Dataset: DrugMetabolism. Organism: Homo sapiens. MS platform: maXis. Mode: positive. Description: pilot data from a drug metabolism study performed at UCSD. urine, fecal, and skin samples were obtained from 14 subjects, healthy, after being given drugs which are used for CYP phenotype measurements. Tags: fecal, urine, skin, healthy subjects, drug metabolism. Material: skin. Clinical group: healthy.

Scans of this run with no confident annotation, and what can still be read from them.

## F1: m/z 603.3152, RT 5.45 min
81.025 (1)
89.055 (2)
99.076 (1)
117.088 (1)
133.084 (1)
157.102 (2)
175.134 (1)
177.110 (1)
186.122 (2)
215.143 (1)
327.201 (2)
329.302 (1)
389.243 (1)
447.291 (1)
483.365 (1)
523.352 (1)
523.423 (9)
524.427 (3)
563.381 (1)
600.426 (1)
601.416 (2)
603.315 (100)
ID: Ion formula probably C28H51NaO10P+. The selected precursor is its M+2 isotope peak.

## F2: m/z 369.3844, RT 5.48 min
324.327 (59) C21H42NO+ (C2H7N lost)
325.330 (7)
369.384 (100) C23H49N2O+ precursor
ID: [M+H]+ of C23H48N2O; a weak lead is Stearamidopropyl dimethylamine, CCCCCCCCCCCCCCCCCC(=O)NCCCN(C)C or something close to it. Class: Fatty Acyls.
Chance of each structure for C23H48N2O [M+H]+: Stearamidopropyl dimethylamine, CCCCCCCCCCCCCCCCCC(=O)NCCCN(C)C, p=48%; none of these, p=52%

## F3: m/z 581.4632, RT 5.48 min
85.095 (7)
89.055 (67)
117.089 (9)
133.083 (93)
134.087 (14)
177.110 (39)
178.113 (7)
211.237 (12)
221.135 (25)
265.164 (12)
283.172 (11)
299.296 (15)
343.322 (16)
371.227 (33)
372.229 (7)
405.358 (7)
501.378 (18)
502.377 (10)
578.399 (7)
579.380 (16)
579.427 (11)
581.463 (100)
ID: Ion formula probably C31H65O9+. A better scan would help confirm this.

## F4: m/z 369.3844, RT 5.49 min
324.326 (58) C21H42NO+ (C2H7N lost)
325.329 (9)
369.384 (100) C23H49N2O+ precursor
ID: [M+H]+ of C23H48N2O; a weak lead is Stearamidopropyl dimethylamine, CCCCCCCCCCCCCCCCCC(=O)NCCCN(C)C or something close to it. Class: Fatty Acyls.
Chance of each structure for C23H48N2O [M+H]+: Stearamidopropyl dimethylamine, CCCCCCCCCCCCCCCCCC(=O)NCCCN(C)C, p=48%; none of these, p=52%

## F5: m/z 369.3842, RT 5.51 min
324.326 (52) C21H42NO+ (C2H7N lost)
325.330 (9)
369.384 (100) C23H49N2O+ precursor
ID: [M+H]+ of C23H48N2O; a weak lead is Stearamidopropyl dimethylamine, CCCCCCCCCCCCCCCCCC(=O)NCCCN(C)C or something close to it.
Chance of each structure for C23H48N2O [M+H]+: Stearamidopropyl dimethylamine, CCCCCCCCCCCCCCCCCC(=O)NCCCN(C)C, p=48%; none of these, p=52%

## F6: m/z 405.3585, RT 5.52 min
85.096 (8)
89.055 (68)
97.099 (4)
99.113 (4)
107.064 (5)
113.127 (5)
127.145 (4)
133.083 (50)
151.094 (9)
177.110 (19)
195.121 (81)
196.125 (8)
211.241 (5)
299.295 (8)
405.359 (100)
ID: Ion formula C23H49O5+; adduct and structure open. A better scan would help confirm this.

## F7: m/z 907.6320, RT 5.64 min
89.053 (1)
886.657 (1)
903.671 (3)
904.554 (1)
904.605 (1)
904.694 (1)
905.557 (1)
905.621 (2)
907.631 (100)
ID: Ion formula probably C46H92NaO15+. This ion alone may not settle the call.

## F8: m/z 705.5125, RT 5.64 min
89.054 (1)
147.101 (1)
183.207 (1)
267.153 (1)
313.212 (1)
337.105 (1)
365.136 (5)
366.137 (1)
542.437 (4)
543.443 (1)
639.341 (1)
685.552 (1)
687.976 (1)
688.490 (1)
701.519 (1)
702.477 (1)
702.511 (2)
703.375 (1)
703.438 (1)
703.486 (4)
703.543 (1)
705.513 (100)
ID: Ion formula probably C36H74NaO11+. This ion alone may not settle the call.

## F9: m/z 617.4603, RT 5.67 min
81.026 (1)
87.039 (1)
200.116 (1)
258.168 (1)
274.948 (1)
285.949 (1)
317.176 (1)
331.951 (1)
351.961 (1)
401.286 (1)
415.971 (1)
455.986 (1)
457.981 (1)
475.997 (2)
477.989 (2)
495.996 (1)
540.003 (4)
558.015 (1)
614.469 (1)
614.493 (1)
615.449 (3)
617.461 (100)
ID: Ion formula probably C32H66NaO9+. This ion alone may not settle the call.

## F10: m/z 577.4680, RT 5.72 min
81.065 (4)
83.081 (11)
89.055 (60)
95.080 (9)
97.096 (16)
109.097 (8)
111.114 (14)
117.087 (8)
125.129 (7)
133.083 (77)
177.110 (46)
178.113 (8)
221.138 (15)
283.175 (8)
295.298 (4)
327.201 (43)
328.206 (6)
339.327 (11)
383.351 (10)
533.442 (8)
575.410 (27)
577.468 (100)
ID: Ion formula probably C32H65O8+.

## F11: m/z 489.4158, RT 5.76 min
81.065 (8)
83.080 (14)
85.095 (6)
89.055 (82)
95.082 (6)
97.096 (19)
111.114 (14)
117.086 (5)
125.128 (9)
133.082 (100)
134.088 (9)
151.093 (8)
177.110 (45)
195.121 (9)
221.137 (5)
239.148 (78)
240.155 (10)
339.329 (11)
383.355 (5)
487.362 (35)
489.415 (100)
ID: Ion formula probably C28H57O6+. Some main peaks are unassigned, so the spectrum may be mixed.

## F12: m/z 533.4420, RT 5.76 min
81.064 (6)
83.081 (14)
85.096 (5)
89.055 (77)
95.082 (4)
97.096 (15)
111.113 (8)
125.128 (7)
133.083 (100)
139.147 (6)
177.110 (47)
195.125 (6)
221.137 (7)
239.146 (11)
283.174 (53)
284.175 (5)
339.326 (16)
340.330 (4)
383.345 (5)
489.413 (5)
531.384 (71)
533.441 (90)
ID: Ion formula probably C30H61O7+. Some main peaks are unassigned, so the spectrum may be mixed.

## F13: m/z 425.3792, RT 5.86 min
95.079 (9)
109.095 (10)
135.114 (16)
147.114 (9)
163.145 (15)
175.145 (9)
179.141 (12) C12H19O+
180.988 (10)
189.162 (12) C14H21+
191.177 (21) C14H23+
203.178 (25) C15H23+
205.194 (27) C15H25+
207.175 (12) C14H23O+
217.196 (21) C16H25+
243.211 (9) C18H27+ (C12H22O lost)
245.222 (17)
259.241 (12) C19H31+ (C11H18O lost)
271.240 (14) C20H31+ (C10H18O lost)
407.368 (50) C30H47+ (H2O lost)
408.371 (14)
423.345 (56)
425.376 (100) C30H49O+ precursor
ID: Ion formula C30H49O+; adduct and structure open.
Chance of each structure: Protopanaxadiol, CC(C)=CCCC(C)(O)C1CCC2(C)C1C(O)CC1C3(C)CCC(O)C(C)(C)C3CCC12C as [M+H-2H2O]+, p=30%; Faradiol, CC1=CCC2(C)C(O)CC3(C)C(CCC4C5(C)CCC(O)C(C)(C)C5CCC43C)C2C1C as [M+H-H2O]+, p=6%; none of these, p=64%

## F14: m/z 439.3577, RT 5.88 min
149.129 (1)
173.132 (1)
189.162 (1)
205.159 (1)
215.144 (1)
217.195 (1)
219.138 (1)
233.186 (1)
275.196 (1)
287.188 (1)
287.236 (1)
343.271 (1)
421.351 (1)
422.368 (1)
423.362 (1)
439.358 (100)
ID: Ion formula probably C30H47O2+.

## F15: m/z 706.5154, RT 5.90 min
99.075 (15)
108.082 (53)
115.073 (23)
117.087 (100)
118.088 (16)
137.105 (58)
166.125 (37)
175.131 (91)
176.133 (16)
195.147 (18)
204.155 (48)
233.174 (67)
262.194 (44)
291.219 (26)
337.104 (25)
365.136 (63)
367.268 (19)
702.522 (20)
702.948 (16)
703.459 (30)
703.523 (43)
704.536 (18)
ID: Ion formula probably C41H73NO6P+. This ion alone may not settle the call. Some main peaks are unassigned, so the spectrum may be mixed.

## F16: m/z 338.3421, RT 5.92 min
83.080 (2)
95.081 (2)
97.097 (3)
109.098 (2)
111.112 (2)
114.088 (2)
121.097 (2)
125.129 (2)
128.105 (2) C7H14NO+
135.113 (2)
142.121 (3) C8H16NO+ (C14H28 lost)
149.129 (2)
156.135 (2)
170.152 (3) C10H20NO+ (C12H24 lost)
184.170 (3) C11H22NO+ (C11H22 lost)
212.199 (2) C13H26NO+ (C9H18 lost)
240.233 (2) C15H30NO+ (C7H14 lost)
303.304 (9) C22H39+ (H2O + NH3 lost)
304.308 (2)
321.316 (19) C22H41O+ (NH3 lost)
322.318 (5)
338.342 (100) C22H44NO+ precursor
ID: Tentatively the lipid FA 22:1 amide (C22H43NO, [M+H]+).

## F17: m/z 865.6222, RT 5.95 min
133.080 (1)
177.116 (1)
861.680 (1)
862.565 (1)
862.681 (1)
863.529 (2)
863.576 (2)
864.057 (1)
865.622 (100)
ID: Ion formula probably C44H90NaO14+. This ion alone may not settle the call.

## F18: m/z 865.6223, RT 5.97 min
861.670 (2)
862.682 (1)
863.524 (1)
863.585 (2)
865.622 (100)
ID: Ion formula probably C44H90NaO14+. This ion alone may not settle the call.

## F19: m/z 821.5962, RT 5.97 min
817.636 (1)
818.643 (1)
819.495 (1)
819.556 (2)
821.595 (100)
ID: Ion formula probably C42H86NaO13+. This ion alone may not settle the call.

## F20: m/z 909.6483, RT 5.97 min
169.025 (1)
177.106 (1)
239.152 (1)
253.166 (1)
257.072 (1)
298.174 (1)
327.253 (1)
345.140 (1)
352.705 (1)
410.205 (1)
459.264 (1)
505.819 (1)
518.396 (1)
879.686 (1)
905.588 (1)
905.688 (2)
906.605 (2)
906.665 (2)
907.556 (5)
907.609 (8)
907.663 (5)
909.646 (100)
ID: Ion formula probably C46H94NaO15+. This ion alone may not settle the call.

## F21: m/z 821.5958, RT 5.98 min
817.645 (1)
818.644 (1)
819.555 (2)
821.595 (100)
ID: Ion formula probably C42H86NaO13+. This ion alone may not settle the call.

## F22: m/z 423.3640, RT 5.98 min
109.097 (10)
121.098 (10)
133.097 (6)
135.114 (9)
137.128 (6)
147.113 (8)
149.131 (6) C11H17+
177.162 (6) C13H21+
193.154 (7)
201.160 (8)
203.176 (8)
205.157 (7) C14H21O+
205.195 (8) C15H25+
217.193 (17) C16H25+
219.172 (30) C15H23O+
245.190 (6) C17H25O+ (C13H22 lost)
259.206 (6) C18H27O+ (C12H20 lost)
271.241 (6) C20H31+ (C10H16O lost)
327.268 (55) C23H35O+ (C7H12 lost)
328.270 (15)
339.268 (20) C24H35O+ (C6H12 lost)
423.362 (100) C30H47O+ precursor
ID: Likely formula C30H46O ([M+H]+, ion C30H47O+).
